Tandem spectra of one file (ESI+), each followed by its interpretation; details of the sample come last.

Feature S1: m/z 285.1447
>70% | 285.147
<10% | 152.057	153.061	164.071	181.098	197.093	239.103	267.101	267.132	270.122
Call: Mass differences fit C2H6O to 239.103. Retention 1.0 min.

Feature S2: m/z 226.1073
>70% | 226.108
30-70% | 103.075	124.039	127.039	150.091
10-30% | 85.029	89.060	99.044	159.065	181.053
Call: Tentative formulas, best first: C11H16NO4+ (score 0.89, explains 81%). The first would be C11H15NO4 as [M+H]+. Under C11H16NO4+: main product ions: 159.065 C7H11O4+, 150.091 C9H12NO+, 127.039 C6H7O3+, 124.039 C6H6NO2+, 103.075 C5H11O2+, 99.044 C5H7O2+, 89.060 C4H9O2+, 85.029 C4H5O2+. Retention 1.0 min.

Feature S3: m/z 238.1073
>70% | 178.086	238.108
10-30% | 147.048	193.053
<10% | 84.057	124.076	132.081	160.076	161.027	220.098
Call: Likely formula C12H15NO4 ([M+H]+, ion C12H16NO4+). Retention 1.0 min.
Peak assignments: 238.108 C12H16NO4+ precursor; 178.086 C10H12NO2+ loss of C2H4O2

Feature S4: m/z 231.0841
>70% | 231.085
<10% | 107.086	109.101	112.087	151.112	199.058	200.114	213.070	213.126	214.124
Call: Mass differences fit CH4O to 199.058. Fragments with one fitting formula: 112.087 C5H10N3+, 107.086 C8H11+. Retention 1.0 min.

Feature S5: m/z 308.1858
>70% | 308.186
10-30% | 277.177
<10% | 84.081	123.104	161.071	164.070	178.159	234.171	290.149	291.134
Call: Ion formula C17H26NO4+; adduct and structure open. A better scan would help confirm this. Retention 1.0 min.

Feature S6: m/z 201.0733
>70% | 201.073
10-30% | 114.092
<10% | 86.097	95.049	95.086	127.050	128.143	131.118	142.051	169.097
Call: Fragments with one fitting formula: 127.050 C5H7N2O2+. Retention 1.0 min.

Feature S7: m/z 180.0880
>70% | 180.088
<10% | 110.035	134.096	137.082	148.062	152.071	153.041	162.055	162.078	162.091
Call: Likely formula C7H9N5O ([M+H]+, ion C7H10N5O+). Retention 1.1 min.

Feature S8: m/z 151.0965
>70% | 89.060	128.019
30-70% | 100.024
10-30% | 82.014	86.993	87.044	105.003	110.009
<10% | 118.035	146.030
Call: Ion formula C6H15O4+; adduct and structure open. Some main peaks are unassigned, so the spectrum may be mixed. Retention 1.1 min.

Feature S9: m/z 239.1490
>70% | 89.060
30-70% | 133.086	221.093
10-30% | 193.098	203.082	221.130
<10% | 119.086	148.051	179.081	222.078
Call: Fragments with one fitting formula: 89.060 C4H9O2+. Retention 1.1 min.

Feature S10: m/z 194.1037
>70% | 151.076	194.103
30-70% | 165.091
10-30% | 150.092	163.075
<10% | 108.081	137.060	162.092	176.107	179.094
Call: Likely formula C8H11N5O ([M+H]+, ion C8H12N5O+). Retention 1.1 min.

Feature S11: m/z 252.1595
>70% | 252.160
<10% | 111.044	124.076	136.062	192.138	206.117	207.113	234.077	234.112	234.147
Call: Tentative composition C14H22NO3+. Retention 1.1 min.
Peak assignments: 252.160 C14H22NO3+ precursor; 206.117 C12H16NO2+ loss of C2H6O; 192.138 C12H18NO+ loss of C2H4O2; 124.076 C7H10NO+; 111.044 C6H7O2+

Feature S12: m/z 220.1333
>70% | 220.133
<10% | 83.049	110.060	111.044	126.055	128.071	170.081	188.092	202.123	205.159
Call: Likely formula C13H17NO2 ([M+H]+, ion C13H18NO2+). Retention 1.2 min.
Peak assignments: 220.133 C13H18NO2+ precursor; 202.123 C13H16NO+ loss of H2O; 128.071 C6H10NO2+ loss of C7H8; 126.055 C6H8NO2+ loss of C7H10; 111.044 C6H7O2+; 110.060 C6H8NO+; 83.049 C5H7O+

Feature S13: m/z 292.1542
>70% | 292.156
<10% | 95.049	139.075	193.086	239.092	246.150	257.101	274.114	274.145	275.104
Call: Tentative composition C16H22NO4+. Retention 1.3 min.
Peak assignments: 292.156 C16H22NO4+ precursor; 246.150 C15H20NO2+ loss of CH2O2; 193.086 C11H13O3+ loss of C5H9NO; 139.075 C8H11O2+; 95.049 C6H7O+

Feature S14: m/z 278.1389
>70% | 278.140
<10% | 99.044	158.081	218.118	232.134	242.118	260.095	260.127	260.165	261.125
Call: Likely formula C15H19NO4 ([M+H]+, ion C15H20NO4+). Retention 1.3 min.
Peak assignments: 278.140 C15H20NO4+ precursor; 242.118 C15H16NO2+ loss of 2 H2O; 232.134 C14H18NO2+ loss of CH2O2; 218.118 C13H16NO2+ loss of C2H4O2; 158.081 C7H12NO3+; 99.044 C5H7O2+

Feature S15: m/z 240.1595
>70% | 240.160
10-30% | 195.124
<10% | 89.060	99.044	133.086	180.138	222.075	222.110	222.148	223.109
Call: Tentative composition C13H22NO3+. A better scan would help confirm this. Retention 1.4 min.
Peak assignments: 240.160 C13H22NO3+ precursor; 222.148 C13H20NO2+ loss of H2O; 180.138 C11H18NO+ loss of C2H4O2; 99.044 C5H7O2+

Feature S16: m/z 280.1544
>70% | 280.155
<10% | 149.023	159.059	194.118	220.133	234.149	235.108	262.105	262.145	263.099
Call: Tentative composition C15H22NO4+. Retention 1.4 min.
Peak assignments: 280.155 C15H22NO4+ precursor; 234.149 C14H20NO2+ loss of CH2O2; 220.133 C13H18NO2+ loss of C2H4O2; 194.118 C11H16NO2+ loss of C4H6O2; 149.023 C8H5O3+

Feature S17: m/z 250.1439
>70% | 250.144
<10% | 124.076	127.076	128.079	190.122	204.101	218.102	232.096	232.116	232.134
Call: Tentative composition C14H20NO3+. Retention 1.4 min.
Peak assignments: 250.144 C14H20NO3+ precursor; 232.134 C14H18NO2+ loss of H2O; 204.101 C12H14NO2+ loss of C2H6O; 190.122 C12H16NO+ loss of C2H4O2; 127.076 C7H11O2+; 124.076 C7H10NO+

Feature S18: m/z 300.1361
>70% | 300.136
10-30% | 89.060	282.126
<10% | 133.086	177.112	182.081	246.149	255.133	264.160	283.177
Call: Mass differences fit H2O to 282.126. Fragments with one fitting formula: 89.060 C4H9O2+. Tentative formulas, best first: C14H23NO4P+ (score 0.71, explains 57%); C15H23ClNO3+ (score 0.25, explains 72%). The first would be C14H22NO4P as [M+H]+. Retention 1.4 min.

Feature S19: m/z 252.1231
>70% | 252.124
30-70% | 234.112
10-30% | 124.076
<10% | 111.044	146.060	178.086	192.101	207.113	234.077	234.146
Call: Likely formula C13H17NO4 ([M+H]+, ion C13H18NO4+). Retention 1.5 min.
Peak assignments: 252.124 C13H18NO4+ precursor; 234.112 C13H16NO3+ loss of H2O; 192.101 C11H14NO2+ loss of C2H4O2; 178.086 C10H12NO2+ loss of C3H6O2; 146.060 C9H8NO+; 124.076 C7H10NO+; 111.044 C6H7O2+

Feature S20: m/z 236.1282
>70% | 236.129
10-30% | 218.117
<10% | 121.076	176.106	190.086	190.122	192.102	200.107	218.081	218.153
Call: Likely formula C13H17NO3 ([M+H]+, ion C13H18NO3+). Retention 1.6 min.
Peak assignments: 236.129 C13H18NO3+ precursor; 218.117 C13H16NO2+ loss of H2O; 200.107 C13H14NO+ loss of 2 H2O; 192.102 C11H14NO2+ loss of C2H4O; 190.086 C11H12NO2+ loss of C2H6O; 176.106 C11H14NO+ loss of C2H4O2

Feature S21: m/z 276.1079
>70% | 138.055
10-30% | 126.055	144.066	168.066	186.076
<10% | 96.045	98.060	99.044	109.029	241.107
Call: Likely N-Acetylmuramic Acid, CC(=O)NC1C(O)OC(CO)C(O)C1OC(C)C(=O)O (C11H19NO8, [M+H-H2O]+). Likely class: Organooxygen compounds. Retention 1.6 min.
Peak assignments: 186.076 C8H12NO4+ loss of C3H6O3; 168.066 C8H10NO3+; 144.066 C6H10NO3+; 138.055 C7H8NO2+; 126.055 C6H8NO2+; 99.044 C5H7O2+; 98.060 C5H8NO+; 96.045 C5H6NO+
Chance of each structure: 75% N-Acetylmuramic Acid, CC(=O)NC1C(O)OC(CO)C(O)C1OC(C)C(=O)O as [M+H-H2O]+; 13% CC(O)=NC1C2OCC(O2)C(O)C1OC(C)C(=O)O as [M+H]+; 12% other

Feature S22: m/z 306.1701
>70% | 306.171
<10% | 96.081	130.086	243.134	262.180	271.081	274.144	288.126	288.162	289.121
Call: Tentative composition C17H24NO4+. Retention 1.6 min.
Peak assignments: 306.171 C17H24NO4+ precursor; 274.144 C16H20NO3+ loss of CH4O; 262.180 C16H24NO2+ loss of CO2; 130.086 C6H12NO2+; 96.081 C6H10N+

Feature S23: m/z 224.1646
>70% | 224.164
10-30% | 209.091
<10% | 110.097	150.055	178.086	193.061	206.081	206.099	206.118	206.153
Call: Tentative composition C13H22NO2+. This spectrum alone may not be enough to confirm it. Retention 1.7 min.

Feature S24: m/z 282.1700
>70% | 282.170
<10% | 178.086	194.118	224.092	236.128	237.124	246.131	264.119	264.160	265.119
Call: Likely formula C15H23NO4 ([M+H]+, ion C15H24NO4+). Retention 1.8 min.
Peak assignments: 282.170 C15H24NO4+ precursor; 264.160 C15H22NO3+ loss of H2O; 236.128 C13H18NO3+ loss of C2H6O; 224.092 C11H14NO4+ loss of C4H10; 194.118 C11H16NO2+ loss of C4H8O2; 178.086 C10H12NO2+

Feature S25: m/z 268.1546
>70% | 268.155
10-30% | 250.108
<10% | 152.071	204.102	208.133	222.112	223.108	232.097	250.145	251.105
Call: Ion formula C14H22NO4+; adduct and structure open. Retention 1.8 min.

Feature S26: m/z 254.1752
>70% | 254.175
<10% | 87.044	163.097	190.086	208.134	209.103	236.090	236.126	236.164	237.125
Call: Tentative composition C14H24NO3+. A better scan would help confirm this. Retention 1.9 min.

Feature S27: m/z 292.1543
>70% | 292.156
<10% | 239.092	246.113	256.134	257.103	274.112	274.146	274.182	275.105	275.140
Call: Likely formula C16H21NO4 ([M+H]+, ion C16H22NO4+). Retention 1.9 min.
Peak assignments: 292.156 C16H22NO4+ precursor; 256.134 C16H18NO2+ loss of 2 H2O; 246.113 C14H16NO3+ loss of C2H6O

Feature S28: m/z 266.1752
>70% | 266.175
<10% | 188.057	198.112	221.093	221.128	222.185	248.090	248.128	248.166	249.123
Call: Ion formula C15H24NO3+; adduct and structure open. A better scan would help confirm this. Retention 1.9 min.

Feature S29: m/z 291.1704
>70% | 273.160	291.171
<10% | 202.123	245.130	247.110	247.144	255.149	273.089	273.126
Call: [M+H]+ of C16H22N2O3; a weak lead is Procaterol, CCC(NC(C)C)C(O)c1ccc(O)c2nc(O)ccc12 or something close to it. Retention 2.0 min.
Peak assignments: 291.171 C16H23N2O3+ precursor; 273.160 C16H21N2O2+ loss of H2O
Chance of each structure for C16H22N2O3 [M+H]+: 39% Procaterol, CCC(NC(C)C)C(O)c1ccc(O)c2nc(O)ccc12; 3% CC1CC23NC4CCN2C(=O)CCC32C(CC(=O)C42)C1O (in silico); 58% other

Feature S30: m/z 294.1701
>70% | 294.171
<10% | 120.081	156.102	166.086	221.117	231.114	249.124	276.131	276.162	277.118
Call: Tentative composition C16H24NO4+. Retention 2.0 min.
Peak assignments: 294.171 C16H24NO4+ precursor; 221.117 C13H17O3+ loss of C3H7NO; 166.086 C9H12NO2+; 156.102 C8H14NO2+; 120.081 C8H10N+

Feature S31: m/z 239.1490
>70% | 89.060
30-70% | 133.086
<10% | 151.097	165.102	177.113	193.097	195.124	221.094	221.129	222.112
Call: Likely pentaethylene glycol, OCCOCCOCCOCCOCCO (C10H22O6, [M+H]+). Likely class: Organooxygen compounds. Retention 2.1 min.
Peak assignments: 89.060 C4H9O2+
Chance of each structure for C10H22O6 [M+H]+: 78% pentaethylene glycol, OCCOCCOCCOCCOCCO; 22% other

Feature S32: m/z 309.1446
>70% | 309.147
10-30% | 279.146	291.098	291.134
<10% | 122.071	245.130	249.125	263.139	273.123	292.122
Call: Mass differences fit H2O to 291.134, 2 H2O to 273.123, CH2O2 to 263.139. Fragments with one fitting formula: 122.071 C6H8N3+. Retention 2.1 min.

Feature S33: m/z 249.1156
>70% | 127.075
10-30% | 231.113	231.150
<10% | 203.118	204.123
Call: Fragments with one fitting formula: 127.075 C7H11O2+. Tentative formulas, best first: C11H21O4S+ (score 0.12, explains 38%). Retention 2.1 min.

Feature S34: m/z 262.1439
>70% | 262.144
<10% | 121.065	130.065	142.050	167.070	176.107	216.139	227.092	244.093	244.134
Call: Tentative composition C15H20NO3+. Retention 2.1 min.
Peak assignments: 262.144 C15H20NO3+ precursor; 244.134 C15H18NO2+ loss of H2O; 216.139 C14H18NO+ loss of CH2O2; 176.107 C11H14NO+ loss of C4H6O2; 167.070 C9H11O3+ loss of C6H9N; 142.050 C6H8NO3+; 130.065 C9H8N+; 121.065 C8H9O+

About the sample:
Source given for the study: Ocean Environmental Samples
Acquired on: Q Exactive
Study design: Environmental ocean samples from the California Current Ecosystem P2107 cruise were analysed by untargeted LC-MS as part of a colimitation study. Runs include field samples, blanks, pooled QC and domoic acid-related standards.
Method: Q Exactive
Data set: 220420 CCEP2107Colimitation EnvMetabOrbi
